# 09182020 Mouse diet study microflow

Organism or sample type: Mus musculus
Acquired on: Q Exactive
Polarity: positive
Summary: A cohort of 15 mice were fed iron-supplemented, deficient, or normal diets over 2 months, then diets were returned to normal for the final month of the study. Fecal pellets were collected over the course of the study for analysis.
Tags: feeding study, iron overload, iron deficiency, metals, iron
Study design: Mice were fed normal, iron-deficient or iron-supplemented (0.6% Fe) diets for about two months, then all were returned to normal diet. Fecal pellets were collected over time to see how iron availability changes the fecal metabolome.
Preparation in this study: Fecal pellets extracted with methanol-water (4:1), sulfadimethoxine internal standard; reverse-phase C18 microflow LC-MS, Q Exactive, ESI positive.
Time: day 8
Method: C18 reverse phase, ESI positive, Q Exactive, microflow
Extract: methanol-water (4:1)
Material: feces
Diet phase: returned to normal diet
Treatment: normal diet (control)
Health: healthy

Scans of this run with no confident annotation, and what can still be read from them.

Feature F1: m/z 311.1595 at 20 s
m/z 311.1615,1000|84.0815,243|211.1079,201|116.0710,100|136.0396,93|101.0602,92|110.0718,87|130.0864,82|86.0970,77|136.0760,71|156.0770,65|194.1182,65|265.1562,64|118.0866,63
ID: Best ion formula, uncertain: C15H23N2O5+. This spectrum alone may not be enough to confirm it.

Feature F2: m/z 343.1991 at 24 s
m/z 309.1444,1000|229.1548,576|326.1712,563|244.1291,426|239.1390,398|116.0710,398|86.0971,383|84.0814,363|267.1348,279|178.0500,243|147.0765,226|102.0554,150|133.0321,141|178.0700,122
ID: Best ion formula, uncertain: C15H27N4O5+.

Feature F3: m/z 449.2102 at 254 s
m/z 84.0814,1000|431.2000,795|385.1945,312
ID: Precursor loses H2O to 431.2000, CH2O2 + H2O to 385.1945. By mass alone: 84.0814 C5H10N+. Possible markers: 84.0814 (lysine or pipecolate immonium). Ranked ion formulas (unconfirmed): C23H33N2O5S+, score 0.84. Top candidate: [M+H]+ of C23H32N2O5S.

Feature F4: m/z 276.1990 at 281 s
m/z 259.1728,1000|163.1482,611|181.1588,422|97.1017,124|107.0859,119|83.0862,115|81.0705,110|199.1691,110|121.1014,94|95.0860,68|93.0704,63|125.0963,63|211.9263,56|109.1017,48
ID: Precursor loses NH3 to 259.1728. By mass alone: 97.1017 C7H13+, 83.0862 C6H11+. Ranked ion formulas (unconfirmed): C14H30NO2S+, score 0.89. Top candidate: [M+H]+ of C14H29NO2S.

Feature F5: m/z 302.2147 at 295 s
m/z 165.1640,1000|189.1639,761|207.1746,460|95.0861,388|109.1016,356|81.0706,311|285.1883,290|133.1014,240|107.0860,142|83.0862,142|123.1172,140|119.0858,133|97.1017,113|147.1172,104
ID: Precursor loses NH3 to 285.1883. Best ion formula, uncertain: C16H32NO2S+.

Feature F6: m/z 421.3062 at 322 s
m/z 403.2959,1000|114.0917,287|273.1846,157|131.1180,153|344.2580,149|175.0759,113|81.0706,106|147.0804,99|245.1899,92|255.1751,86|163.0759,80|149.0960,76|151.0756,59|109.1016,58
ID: Precursor loses H2O to 403.2959. Composition C27H42NaO2+; not identified further. This ion alone may not settle the call.

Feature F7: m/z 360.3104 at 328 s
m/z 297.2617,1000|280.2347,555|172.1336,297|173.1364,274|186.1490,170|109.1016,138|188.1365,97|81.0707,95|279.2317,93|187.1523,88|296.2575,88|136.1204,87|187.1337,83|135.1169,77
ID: Best ion formula, uncertain: C20H42NO4+. Some main peaks are unassigned, so the spectrum may be mixed.

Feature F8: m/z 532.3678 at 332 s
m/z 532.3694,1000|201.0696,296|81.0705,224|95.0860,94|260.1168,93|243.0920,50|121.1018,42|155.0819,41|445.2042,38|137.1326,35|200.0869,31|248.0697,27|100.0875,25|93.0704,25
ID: Likely formula C29H49N5O2S ([M+H]+, ion C29H50N5O2S+).
Candidates for C29H49N5O2S [M+H]+, with the chance of each: CC(C)=CCCC(C)=CCCC(C)=CCCC(C)=CCSCC1NC(=O)C(CCCN=C(N)N)NC1=O (in silico) (10%) | not listed (90%)

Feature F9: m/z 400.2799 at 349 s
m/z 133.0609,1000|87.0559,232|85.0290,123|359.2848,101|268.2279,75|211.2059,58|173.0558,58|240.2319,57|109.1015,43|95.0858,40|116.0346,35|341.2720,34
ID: [M+H]+ of C20H37N3O5; probably CCCCCCCCCCCCCC(=O)NCC(=O)NC(CC(N)=O)C(=O)O or a near isomer. Class: Carboxylic acids and derivatives.
Candidates for C20H37N3O5 [M+H]+, with the chance of each: CCCCCCCCCCCCCC(=O)NCC(=O)NC(CC(N)=O)C(=O)O (70%) | not listed (30%)

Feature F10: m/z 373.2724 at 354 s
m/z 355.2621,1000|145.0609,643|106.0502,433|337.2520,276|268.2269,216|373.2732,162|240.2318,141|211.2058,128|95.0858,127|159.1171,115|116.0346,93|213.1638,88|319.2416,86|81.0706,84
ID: Precursor loses H2O to 355.2621, 2 H2O to 337.2520. Best ion formula, uncertain: C24H37O3+.

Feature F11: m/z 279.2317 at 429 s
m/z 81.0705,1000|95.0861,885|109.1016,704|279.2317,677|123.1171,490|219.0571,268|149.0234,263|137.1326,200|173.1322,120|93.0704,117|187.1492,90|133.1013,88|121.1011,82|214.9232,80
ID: Likely the lipid FA 18:3 (C18H30O2, [M+H]+).

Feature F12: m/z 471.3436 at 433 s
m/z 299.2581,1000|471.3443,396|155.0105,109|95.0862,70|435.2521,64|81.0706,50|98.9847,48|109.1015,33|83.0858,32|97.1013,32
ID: By mass alone: 95.0862 C7H11+. Ranked ion formulas (unconfirmed): C28H48NaO4+, score 0.10.

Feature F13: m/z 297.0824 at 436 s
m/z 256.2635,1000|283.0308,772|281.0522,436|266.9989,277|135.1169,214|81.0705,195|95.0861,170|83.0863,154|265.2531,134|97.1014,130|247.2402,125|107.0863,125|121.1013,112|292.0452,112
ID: Likely metal adduct ion.

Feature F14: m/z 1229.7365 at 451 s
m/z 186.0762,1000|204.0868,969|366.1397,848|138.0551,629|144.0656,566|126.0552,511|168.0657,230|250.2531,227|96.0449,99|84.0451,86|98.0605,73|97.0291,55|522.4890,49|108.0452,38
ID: Best ion formula, uncertain: C59H109N2O24+.

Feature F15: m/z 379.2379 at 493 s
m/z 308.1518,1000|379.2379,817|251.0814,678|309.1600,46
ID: Tentatively 1,4-bis(pentylamino)anthracene-9,10-dione, CCCCCNc1ccc(NCCCCC)c2c1C(=O)c1ccccc1C2=O (C24H30N2O2, [M+H]+). Class: Anthracenes.
Candidates for C24H30N2O2 [M+H]+, with the chance of each: 1,4-bis(pentylamino)anthracene-9,10-dione, CCCCCNc1ccc(NCCCCC)c2c1C(=O)c1ccccc1C2=O (50%) | 1,4-bis(3-methylbutylamino)anthracene-9,10-dione, CC(C)CCNc1ccc(NCCC(C)C)c2c1C(=O)c1ccccc1C2=O (10%) | not listed (40%)

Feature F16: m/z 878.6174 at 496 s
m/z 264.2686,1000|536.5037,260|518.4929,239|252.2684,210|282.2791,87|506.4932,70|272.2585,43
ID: A weak lead: Hex2Cer 34:1;O3, C46H87NO14, [M+H]+.
